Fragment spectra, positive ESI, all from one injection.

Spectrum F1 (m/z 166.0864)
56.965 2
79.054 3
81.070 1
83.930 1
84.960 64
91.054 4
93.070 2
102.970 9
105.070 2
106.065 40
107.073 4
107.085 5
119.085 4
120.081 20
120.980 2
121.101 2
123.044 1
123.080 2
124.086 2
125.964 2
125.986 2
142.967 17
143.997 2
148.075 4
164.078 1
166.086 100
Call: C9H12NO2+; most likely C9H11NO2 as [M+H]+. No structure assigned. tR 3.0 min.

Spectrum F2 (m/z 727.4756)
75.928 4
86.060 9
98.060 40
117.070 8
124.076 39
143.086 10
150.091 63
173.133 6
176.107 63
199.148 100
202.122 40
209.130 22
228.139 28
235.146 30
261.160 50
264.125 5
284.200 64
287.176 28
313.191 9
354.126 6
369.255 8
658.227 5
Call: Small ions: 150.091 C9H12NO+, 143.086 C11H11+, 124.076 C7H10NO+, 117.070 C9H9+, 98.060 C5H8NO+, 86.060 C4H8NO+. tR 3.1 min.

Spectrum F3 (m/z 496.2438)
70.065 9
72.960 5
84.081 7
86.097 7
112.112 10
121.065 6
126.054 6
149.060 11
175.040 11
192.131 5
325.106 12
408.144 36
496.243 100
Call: Tentative composition C27H34N3O6+. tR 3.0 min.
Structure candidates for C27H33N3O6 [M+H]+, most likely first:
- COc1cc2cc(OC)c1C=CC(=O)NCCCCNCCCNC(=O)C=Cc1ccc(O)c(c1)O2 (11%)
- COc1ccc2cc1Oc1cc(cc(OC)c1O)C=CC(=O)NCCCCNCCCNC(=O)C=C2 (8%)
- COc1c2ccc(c1OC)Oc1cc(ccc1O)C=CC(=O)NCCCNCCCCNC(=O)C=C2 (6%)
- COc1cc2ccc1Oc1cc(cc(OC)c1O)C=CC(=O)NCCCCNCCCNC(=O)C=C2 (in silico) (4%)
- COc1cc2ccc1Oc1cc(cc(OC)c1O)C=CC(=O)NCCCNCCCCNC(=O)C=C2 (in silico) (3%)
- none of these (68%)
Peak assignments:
- 70.065 C4H8N+
- 84.081 C5H10N+
- 86.097 C5H12N+
- 112.112 C7H14N+
- 121.065 C8H9O+
- 126.054 C6H8NO2+
- 149.060 C9H9O2+
- 175.040 C10H7O3+
- 408.144 C23H22NO6+ (loss of C4H12N2)
- 496.243 C27H34N3O6+ precursor

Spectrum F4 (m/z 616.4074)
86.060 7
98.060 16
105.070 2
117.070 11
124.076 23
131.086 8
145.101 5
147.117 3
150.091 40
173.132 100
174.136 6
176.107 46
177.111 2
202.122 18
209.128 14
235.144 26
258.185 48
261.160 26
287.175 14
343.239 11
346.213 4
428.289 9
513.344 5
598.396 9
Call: Small ions: 173.132 C13H17+, 150.091 C9H12NO+, 131.086 C10H11+, 124.076 C7H10NO+, 117.070 C9H9+, 98.060 C5H8NO+, 86.060 C4H8NO+. tR 3.0 min.

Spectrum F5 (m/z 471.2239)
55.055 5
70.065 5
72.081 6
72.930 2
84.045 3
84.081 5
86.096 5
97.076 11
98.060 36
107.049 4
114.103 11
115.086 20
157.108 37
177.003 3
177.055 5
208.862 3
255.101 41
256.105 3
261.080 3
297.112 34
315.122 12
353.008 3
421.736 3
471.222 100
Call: Small ions: 157.108 C6H13N4O+, 115.086 C5H11N2O+, 114.103 C5H12N3+, 107.049 C7H7O+, 98.060 C5H8NO+, 97.076 C5H9N2+, 86.096 C5H12N+, 84.081 C5H10N+, 84.045 C4H6NO+, 72.081 C4H10N+, 70.065 C4H8N+, 55.055 C4H7+. Ranked ion formulas (unconfirmed): C24H31N4O6+ (89% of fragment height). tR 3.0 min.

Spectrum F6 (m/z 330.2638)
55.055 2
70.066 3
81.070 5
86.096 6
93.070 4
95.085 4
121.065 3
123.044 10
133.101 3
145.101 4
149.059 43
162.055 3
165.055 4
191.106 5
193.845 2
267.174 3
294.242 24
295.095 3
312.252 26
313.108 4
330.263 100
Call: C18H36NO4+; most likely C18H35NO4 as [M+H]+. No structure assigned. tR 3.1 min.
Structure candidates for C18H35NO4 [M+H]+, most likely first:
- CC1NC(CCCCCCCCCC(O)CC(=O)O)CCC1O (6%)
- CC(O)C1CCC(CCCCCCCCCC(O)CC(=O)O)N1 (4%)
- none of these (90%)
Peak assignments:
- 55.055 C4H7+
- 70.066 C4H8N+
- 81.070 C6H9+
- 86.096 C5H12N+
- 93.070 C7H9+
- 95.085 C7H11+
- 121.065 C8H9O+
- 123.044 C7H7O2+
- 133.101 C10H13+
- 145.101 C11H13+
- 149.059 C9H9O2+
- 294.242 C18H32NO2+ (loss of 2 H2O)
- 312.252 C18H34NO3+ (loss of H2O)
- 330.263 C18H36NO4+ precursor

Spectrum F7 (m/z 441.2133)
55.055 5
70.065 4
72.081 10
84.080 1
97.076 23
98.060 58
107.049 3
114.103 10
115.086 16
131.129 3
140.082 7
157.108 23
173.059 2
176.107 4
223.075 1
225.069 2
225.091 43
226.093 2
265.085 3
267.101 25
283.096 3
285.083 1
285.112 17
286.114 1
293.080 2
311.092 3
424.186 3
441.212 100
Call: C23H29N4O5+; most likely C23H28N4O5 as [M+H]+. No structure assigned. tR 3.1 min.
Structure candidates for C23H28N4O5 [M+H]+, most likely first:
- N=C(N)NCCCCNC(=O)C1c2cc(CCC(=O)O)ccc2OC1c1ccc(O)cc1 (in silico) (13%)
- N=C(N)NCCCCNC(=O)C1C(c2ccc(O)cc2)C(C(=O)O)C1c1ccc(O)cc1 (in silico) (3%)
- none of these (84%)
Peak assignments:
- 55.055 C4H7+
- 70.065 C4H8N+
- 72.081 C4H10N+
- 97.076 C5H9N2+
- 98.060 C5H8NO+
- 107.049 C7H7O+
- 114.103 C5H12N3+
- 115.086 C5H11N2O+
- 131.129 C5H15N4+
- 140.082 C6H10N3O+
- 157.108 C6H13N4O+
- 176.107 C11H14NO+
- 225.091 C15H13O2+
- 267.101 C17H15O3+
- 283.096 C17H15O4+
- 285.112 C17H17O4+
- 311.092 C18H15O5+
- 424.186 C23H26N3O5+ (loss of NH3)
- 441.212 C23H29N4O5+ precursor

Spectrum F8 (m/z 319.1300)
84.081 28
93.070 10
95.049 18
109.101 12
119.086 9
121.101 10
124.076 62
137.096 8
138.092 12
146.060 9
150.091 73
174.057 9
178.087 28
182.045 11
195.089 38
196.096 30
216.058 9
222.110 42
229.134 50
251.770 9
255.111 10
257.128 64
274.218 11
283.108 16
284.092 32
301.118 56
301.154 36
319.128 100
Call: Likely calcium adduct ion: CaC13H24N2O3Na+. tR 3.1 min.

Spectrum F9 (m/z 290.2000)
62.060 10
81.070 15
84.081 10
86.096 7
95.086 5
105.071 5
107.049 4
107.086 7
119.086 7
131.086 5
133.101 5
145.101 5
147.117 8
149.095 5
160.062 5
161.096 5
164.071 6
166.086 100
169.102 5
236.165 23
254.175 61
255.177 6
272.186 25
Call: Small ions: 95.086 C7H11+, 86.096 C5H12N+, 84.081 C5H10N+, 81.070 C6H9+, 62.060 C2H8NO+. tR 3.0 min.

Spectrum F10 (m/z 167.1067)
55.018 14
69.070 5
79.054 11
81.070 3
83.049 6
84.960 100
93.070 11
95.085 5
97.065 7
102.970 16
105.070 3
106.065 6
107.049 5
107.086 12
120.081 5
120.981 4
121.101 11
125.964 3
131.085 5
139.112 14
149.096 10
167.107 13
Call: The ion is C10H15O2+. Some main peaks are unassigned, so the spectrum may be mixed. tR 3.1 min.

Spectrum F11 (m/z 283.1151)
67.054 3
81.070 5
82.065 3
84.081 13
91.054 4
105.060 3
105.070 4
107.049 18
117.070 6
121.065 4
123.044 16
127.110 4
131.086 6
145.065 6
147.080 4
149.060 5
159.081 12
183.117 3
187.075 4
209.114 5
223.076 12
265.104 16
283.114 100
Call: Neutral losses: H2O to 265.104, C2H2O3 to 209.114. Small ions: 131.086 C10H11+, 121.065 C8H9O+, 117.070 C9H9+, 107.049 C7H7O+, 105.070 C8H9+, 91.054 C7H7+, 84.081 C5H10N+, 82.065 C5H8N+, 81.070 C6H9+, 67.054 C5H7+. Commonly read as 91.054 (benzyl or tropylium), 84.081 (lysine or pipecolate immonium), though other structures fit. tR 3.1 min.

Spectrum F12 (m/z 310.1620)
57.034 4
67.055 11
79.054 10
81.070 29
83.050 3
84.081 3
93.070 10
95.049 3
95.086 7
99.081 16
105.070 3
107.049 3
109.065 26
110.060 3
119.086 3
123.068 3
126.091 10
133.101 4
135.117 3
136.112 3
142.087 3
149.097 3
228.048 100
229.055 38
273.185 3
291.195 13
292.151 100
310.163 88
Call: C14H25NNaO5+; most likely C14H25NO5 as [M+Na]+. No structure assigned. This ion alone may not settle the call. tR 3.1 min.
Peak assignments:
- 67.055 C5H7+
- 79.054 C6H7+
- 81.070 C6H9+
- 93.070 C7H9+
- 95.086 C7H11+
- 99.081 C6H11O+
- 109.065 C7H9O+
- 126.091 C7H12NO+
- 292.151 C14H23NNaO4+ (loss of H2O)
- 310.163 C14H25NNaO5+ precursor

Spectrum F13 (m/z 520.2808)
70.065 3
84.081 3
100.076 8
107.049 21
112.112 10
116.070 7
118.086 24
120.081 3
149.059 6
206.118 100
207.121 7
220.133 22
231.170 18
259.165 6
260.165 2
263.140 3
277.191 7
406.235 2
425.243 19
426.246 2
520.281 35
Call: Tentative composition C30H38N3O5+. This scan alone may not settle the call. tR 3.1 min.
Peak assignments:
- 100.076 C5H10NO+
- 107.049 C7H7O+
- 112.112 C7H14N+
- 116.070 C5H10NO2+
- 118.086 C5H12NO2+
- 149.059 C9H9O2+
- 206.118 C12H16NO2+
- 220.133 C13H18NO2+
- 231.170 C11H23N2O3+
- 259.165 C12H23N2O4+
- 277.191 C16H25N2O2+
- 425.243 C25H33N2O4+ (loss of C5H5NO)
- 520.281 C30H38N3O5+ precursor

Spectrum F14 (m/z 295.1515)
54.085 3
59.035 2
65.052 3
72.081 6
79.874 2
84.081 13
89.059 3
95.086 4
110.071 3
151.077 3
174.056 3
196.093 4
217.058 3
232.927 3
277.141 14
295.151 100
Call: Neutral losses: H2O to 277.141. Ranked ion formulas (unconfirmed): C12H19N6O3+ (60% of fragment height). If right, neutral C12H18N6O3, [M+H]+. Assuming C12H19N6O3+: main product ions: 277.141 C12H17N6O2+, 110.071 C5H8N3+, 95.086 C7H11+, 84.081 C5H10N+, 72.081 C4H10N+. tR 3.0 min.

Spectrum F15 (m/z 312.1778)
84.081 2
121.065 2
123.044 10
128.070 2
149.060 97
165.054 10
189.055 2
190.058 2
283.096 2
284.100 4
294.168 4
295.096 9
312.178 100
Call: Tentative composition C14H27NNaO5+. This ion alone may not settle the call. tR 3.0 min.
Peak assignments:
- 123.044 C7H7O2+
- 149.060 C9H9O2+
- 165.054 C9H9O3+
- 294.168 C14H25NNaO4+ (loss of H2O)
- 312.178 C14H27NNaO5+ precursor

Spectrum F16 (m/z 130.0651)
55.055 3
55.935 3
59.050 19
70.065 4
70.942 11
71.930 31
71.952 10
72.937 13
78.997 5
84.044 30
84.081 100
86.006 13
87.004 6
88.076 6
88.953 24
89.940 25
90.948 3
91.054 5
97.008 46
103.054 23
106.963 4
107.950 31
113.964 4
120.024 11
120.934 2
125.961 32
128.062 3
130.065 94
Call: The ion is C9H8N+. This ion alone may not settle the call. Some main peaks are unassigned, so the spectrum may be mixed. tR 3.0 min.

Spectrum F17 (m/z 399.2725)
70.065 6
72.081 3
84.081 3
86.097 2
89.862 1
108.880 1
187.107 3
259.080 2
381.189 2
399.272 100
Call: Small ions: 86.097 C5H12N+, 84.081 C5H10N+, 72.081 C4H10N+, 70.065 C4H8N+. Commonly read as 86.097 (leucine or isoleucine immonium), 84.081 (lysine or pipecolate immonium), 70.065 (proline immonium), though other structures fit. tR 3.0 min.

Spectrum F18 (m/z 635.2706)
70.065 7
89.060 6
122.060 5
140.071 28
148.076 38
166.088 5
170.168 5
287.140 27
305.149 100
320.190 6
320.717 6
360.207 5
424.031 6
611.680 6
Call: Tentative composition C31H41N2O12+. The selected precursor is its M+2 isotope peak. tR 3.1 min.

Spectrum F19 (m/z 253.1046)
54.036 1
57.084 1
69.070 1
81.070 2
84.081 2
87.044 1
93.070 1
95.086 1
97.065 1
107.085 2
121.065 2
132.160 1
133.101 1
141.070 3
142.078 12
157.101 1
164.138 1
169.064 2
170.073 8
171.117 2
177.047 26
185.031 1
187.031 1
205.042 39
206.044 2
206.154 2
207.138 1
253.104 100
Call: Tentative composition C11H18NaO5+. This ion alone may not settle the call. tR 3.1 min.

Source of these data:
Source: Mus musculus
Mass spectrometer: Q Exactive
Sleep: ad libitum
Extract: methanol-water (1:1)
Latitude and longitude as deposited: 42.06 N, 87.67 W
Material: stool
Treatment: MV
Method: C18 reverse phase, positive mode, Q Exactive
Strain: C57BL/6N
Time: surgery
Data set: ONR Primary - Stool
